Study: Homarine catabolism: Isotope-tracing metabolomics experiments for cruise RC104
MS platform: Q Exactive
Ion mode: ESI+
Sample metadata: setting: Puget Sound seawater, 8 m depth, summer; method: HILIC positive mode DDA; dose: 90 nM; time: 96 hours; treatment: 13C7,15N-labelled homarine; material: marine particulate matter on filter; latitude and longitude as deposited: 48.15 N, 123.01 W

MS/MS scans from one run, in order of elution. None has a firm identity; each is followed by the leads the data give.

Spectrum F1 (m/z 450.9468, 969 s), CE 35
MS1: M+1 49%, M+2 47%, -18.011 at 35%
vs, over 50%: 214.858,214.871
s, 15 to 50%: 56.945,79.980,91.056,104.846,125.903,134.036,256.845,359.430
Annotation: Likely inorganic or metal-containing ion. (p = 0.65)

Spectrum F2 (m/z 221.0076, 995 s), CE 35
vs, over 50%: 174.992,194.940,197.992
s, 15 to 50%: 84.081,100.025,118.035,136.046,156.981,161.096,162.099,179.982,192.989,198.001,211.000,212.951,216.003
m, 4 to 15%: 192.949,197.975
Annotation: Formula: undetermined. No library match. The spectrum may be mixed.

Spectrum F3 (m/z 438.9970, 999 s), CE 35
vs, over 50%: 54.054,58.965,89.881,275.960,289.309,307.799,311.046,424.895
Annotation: [M+H]+ of C15H10ClF3N2O6S; best candidate, uncertain: Fomesafen, CS(=O)(=O)NC(=O)c1cc(Oc2ccc(C(F)(F)F)cc2Cl)ccc1[N+](=O)[O-]. Much of the strong signal is not assigned to this ion.

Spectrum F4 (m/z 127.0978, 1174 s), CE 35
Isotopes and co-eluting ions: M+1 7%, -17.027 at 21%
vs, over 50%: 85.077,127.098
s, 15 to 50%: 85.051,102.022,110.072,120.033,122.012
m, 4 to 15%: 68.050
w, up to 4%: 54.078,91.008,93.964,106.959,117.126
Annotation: Losses from the precursor: NH3 to 110.072, C3H6 to 85.051. Ion C5H11N4+, likely [M+H]+ of C5H10N4; structure open. (p = 0.73).
Possible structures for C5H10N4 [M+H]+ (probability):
2-(3-cyanopropyl)guanidine, N#CCCCN=C(N)N 0.37
none of these 0.63

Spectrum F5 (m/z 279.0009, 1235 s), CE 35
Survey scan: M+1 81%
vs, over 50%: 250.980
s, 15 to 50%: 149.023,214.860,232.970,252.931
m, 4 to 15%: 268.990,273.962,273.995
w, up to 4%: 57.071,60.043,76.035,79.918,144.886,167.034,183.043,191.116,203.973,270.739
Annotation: Likely inorganic or metal-containing ion. (p = 0.80)

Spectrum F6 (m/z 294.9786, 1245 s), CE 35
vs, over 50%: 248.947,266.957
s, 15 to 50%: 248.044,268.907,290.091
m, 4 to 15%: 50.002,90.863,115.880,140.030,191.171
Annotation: Likely inorganic or metal-containing ion. (p = 0.80)

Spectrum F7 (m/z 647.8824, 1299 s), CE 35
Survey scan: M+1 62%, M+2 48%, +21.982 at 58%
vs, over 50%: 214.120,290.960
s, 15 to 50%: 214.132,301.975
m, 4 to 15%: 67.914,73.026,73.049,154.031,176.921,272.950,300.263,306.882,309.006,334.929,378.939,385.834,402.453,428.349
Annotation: Likely inorganic or metal-containing ion. This scan alone may not settle the call. (p = 0.78)

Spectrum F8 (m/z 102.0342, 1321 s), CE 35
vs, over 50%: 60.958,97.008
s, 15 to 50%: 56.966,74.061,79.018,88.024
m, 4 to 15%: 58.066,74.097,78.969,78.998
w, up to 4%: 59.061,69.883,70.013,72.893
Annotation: Formula: undetermined. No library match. The spectrum may be mixed.
